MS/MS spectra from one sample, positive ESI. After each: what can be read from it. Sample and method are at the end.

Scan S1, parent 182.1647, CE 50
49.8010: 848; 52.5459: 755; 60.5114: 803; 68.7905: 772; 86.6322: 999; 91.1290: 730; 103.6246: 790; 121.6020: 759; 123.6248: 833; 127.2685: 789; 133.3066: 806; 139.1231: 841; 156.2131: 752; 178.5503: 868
Ion formula probably C10H20N3+. Some main peaks are unassigned, so the spectrum may be mixed. The spectrum may be mixed. Eluted at 8.0 min.

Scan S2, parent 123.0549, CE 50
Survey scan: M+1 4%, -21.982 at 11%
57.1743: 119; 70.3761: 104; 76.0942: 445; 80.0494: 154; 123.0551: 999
Ion formula C6H7N2O+; adduct and structure open. This scan alone may not settle the call. Eluted at 8.0 min.

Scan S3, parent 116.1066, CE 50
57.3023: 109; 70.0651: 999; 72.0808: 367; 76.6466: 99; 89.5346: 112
Ion formula C6H14NO+; adduct and structure open. This scan alone may not settle the call. (p = 0.97) The spectrum may be mixed. Eluted at 8.0 min.
Peak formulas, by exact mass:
m/z 70.0651 C4H8N+
m/z 72.0808 C4H10N+

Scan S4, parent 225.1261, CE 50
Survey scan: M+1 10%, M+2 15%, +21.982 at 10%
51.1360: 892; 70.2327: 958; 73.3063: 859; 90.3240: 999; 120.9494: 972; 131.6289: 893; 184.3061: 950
Ion formula C8H21N2O3S+; adduct and structure open. This scan alone may not settle the call. Some main peaks are unassigned, so the spectrum may be mixed. Eluted at 8.0 min.

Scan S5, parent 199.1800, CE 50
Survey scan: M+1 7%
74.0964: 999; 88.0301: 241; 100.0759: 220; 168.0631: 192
Likely formula C11H22N2O ([M+H]+, ion C11H23N2O+). This scan alone may not settle the call. (p = 0.85). Eluted at 8.0 min.
Peak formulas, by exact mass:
m/z 74.0964 C4H12N+
m/z 100.0759 C5H10NO+
Ranked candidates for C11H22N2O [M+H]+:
0.39 3-cyclohexyl-1,1-diethylurea, CCN(CC)C(=O)NC1CCCCC1
0.61 something else

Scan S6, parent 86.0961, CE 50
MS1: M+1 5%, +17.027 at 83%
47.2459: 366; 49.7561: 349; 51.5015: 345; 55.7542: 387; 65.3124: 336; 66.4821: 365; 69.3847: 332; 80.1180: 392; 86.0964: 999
Ion formula C5H12N+; adduct and structure open. This scan alone may not settle the call. Some main peaks are unassigned, so the spectrum may be mixed. Eluted at 8.0 min.

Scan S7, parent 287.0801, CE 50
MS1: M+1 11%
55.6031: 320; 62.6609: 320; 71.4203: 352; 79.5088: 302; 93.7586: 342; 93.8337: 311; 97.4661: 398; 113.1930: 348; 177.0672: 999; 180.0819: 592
Ion formula probably C9H21O6P2+. This scan alone may not settle the call. Some main peaks are unassigned, so the spectrum may be mixed. Eluted at 8.0 min.

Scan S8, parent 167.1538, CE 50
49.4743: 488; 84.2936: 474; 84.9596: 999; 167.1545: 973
Ion formula probably C10H19N2+. This ion alone may not settle the call. Some main peaks are unassigned, so the spectrum may be mixed. The spectrum may be mixed. Eluted at 8.0 min.

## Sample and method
Acquired on: Thermo Orbitrap Exploris 240
Run type: blank
Study: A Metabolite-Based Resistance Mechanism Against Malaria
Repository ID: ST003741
